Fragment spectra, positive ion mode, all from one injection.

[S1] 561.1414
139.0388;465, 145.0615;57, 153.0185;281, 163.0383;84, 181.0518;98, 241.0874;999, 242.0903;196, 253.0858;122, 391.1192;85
[M+H]+ of C30H24O11; best candidate, uncertain: O=C(OC1Cc2c(O)cc(O)c(C=Cc3ccccc3)c2OC1c1cc(O)c(O)c(O)c1)c1cc(O)c(O)c(O)c1. RT = 4.9 min.
Ranked candidates for C30H24O11 [M+H]+: O=C(OC1Cc2c(O)cc(O)c(C=Cc3ccccc3)c2OC1c1cc(O)c(O)c(O)c1)c1cc(O)c(O)c(O)c1 62% | other 38%
Assigned peaks: 139.0388 C7H7O3+ | 153.0185 C7H5O4+ | 163.0383 C9H7O3+ | 241.0874 C15H13O3+ | 253.0858 C16H13O3+ | 391.1192 C23H19O6+

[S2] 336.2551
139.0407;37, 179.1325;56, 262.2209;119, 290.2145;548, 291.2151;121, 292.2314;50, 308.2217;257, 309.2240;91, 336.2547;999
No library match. No confident formula. Precursor loses C2H4 to 308.2217, C2H6O to 290.2145. RT = 5.6 min

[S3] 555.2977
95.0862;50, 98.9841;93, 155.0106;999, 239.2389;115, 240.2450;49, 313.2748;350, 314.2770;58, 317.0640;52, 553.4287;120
Likely the lipid LPI 16:0 (C25H49O12P, [M+H-H2O]+). RT = 6.7 min.
Assigned peaks: 95.0862 C7H11+ | 98.9841 H4O4P+ | 239.2389 C16H31O+ | 313.2748 C19H37O3+ | 317.0640 C9H18O10P+

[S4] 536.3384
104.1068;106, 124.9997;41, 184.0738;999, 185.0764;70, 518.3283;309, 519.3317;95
Ion C26H51NO8P+, likely [M+H]+ of C26H50NO8P; structure open. RT = 5.8 min.
Assigned peaks: 104.1068 C5H14NO+ | 124.9997 C2H6O4P+ | 518.3283 C26H49NO7P+ (loss of H2O)

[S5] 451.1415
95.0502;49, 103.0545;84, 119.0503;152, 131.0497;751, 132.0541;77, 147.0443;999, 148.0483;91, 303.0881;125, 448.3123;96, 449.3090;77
Ion C25H23O8+, likely [M+H]+ of C25H22O8; structure open. RT = 5.1 min.
Assigned peaks: 95.0502 C6H7O+ | 103.0545 C8H7+ | 119.0503 C8H7O+ | 131.0497 C9H7O+ | 147.0443 C9H7O2+ | 303.0881 C16H15O6+

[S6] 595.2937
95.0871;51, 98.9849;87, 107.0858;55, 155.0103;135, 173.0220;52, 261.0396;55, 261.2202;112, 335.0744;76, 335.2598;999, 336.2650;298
Likely the lipid LPI 18:3 (C27H47O12P, [M+H]+). RT = 6.3 min.
Assigned peaks: 95.0871 C7H11+ | 98.9849 H4O4P+ | 107.0858 C8H11+ | 155.0103 C3H8O5P+ | 261.2202 C18H29O+ | 335.0744 C9H20O11P+ | 335.2598 C21H35O3+

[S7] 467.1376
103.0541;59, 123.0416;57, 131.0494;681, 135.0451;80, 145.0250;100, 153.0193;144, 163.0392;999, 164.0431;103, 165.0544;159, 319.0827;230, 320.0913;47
[M+H-H2O]+ of C25H24O10; a weak lead is O=C(C=Cc1ccccc1)OC1CC(O)(C(=O)O)CC(OC(=O)C=Cc2ccc(O)c(O)c2)C1O or something close to it. RT = 4.9 min.
Ranked candidates: O=C(C=Cc1ccccc1)OC1CC(O)(C(=O)O)CC(OC(=O)C=Cc2ccc(O)c(O)c2)C1O as [M+H-H2O]+ 36% | O=C(C=Cc1ccccc1)OC1CC(O)(C(=O)O)CC(O)C1OC(=O)C=Cc1ccc(O)c(O)c1 as [M+H-H2O]+ (in silico) 6% | O=C(C=Cc1ccc(O)c(O)c1)OC1C=C(C(=O)O)CC(OC(=O)C=Cc2ccccc2)C1O as [M+H]+ (in silico) 4% | O=C(C=Cc1ccccc1)OC1CC(C(=O)O)=CC(O)C1OC(=O)C=Cc1ccc(O)c(O)c1 as [M+H]+ (in silico) 3% | other 51%
Assigned peaks: 103.0541 C8H7+ | 131.0494 C9H7O+ | 135.0451 C8H7O2+ | 153.0193 C7H5O4+ | 163.0392 C9H7O3+ | 165.0544 C9H9O3+ | 319.0827 C16H15O7+

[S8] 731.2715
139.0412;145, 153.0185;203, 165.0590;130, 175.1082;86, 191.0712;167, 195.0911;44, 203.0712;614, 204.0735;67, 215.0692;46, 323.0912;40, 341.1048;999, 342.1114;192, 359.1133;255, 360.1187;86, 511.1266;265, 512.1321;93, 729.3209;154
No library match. Tentative formulas, best first: C28H47N2O20+ 0.09. RT = 4.9 min

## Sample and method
Source given for the study: food fermentation metagenome
MS platform: maXis
Preparation in this study: Standard ethanol extraction of foods; C18 reversed-phase UHPLC on Bruker maXis Impact QTOF, positive polarity data-dependent MS/MS.
Study design: Global FoodOmics study of food samples including chocolate, tea, egg, dairy and others from a plate of fermented or ethanol-extracted foods. Runs are different food items analysed by LC-MS/MS, plus solvent blanks and standards. The design is a survey of food types rather than a treatment comparison.
Method: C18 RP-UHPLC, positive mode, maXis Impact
Extract: ethanol
Dataset: GFOP - Food - Plate6 chocolate tea egg
